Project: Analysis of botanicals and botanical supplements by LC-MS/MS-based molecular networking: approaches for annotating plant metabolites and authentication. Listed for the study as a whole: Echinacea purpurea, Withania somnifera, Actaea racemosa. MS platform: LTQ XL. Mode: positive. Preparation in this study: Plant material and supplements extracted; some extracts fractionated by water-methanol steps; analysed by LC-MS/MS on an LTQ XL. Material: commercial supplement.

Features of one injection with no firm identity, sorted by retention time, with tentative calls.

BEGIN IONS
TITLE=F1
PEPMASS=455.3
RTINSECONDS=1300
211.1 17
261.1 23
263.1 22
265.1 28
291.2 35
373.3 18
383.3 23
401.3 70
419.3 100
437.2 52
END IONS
Best ion formula, uncertain: C21H35N4O7+. This spectrum alone may not be enough to confirm it.

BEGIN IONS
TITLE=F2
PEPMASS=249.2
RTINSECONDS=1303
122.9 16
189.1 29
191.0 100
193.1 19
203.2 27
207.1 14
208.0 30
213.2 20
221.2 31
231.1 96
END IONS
Best ion formula, uncertain: C13H29O4+. This spectrum alone may not be enough to confirm it.

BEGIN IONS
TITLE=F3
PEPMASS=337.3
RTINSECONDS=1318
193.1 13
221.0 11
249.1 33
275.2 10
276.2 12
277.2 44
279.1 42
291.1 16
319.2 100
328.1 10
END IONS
Best ion formula, uncertain: C24H33O+. This spectrum alone may not be enough to confirm it.
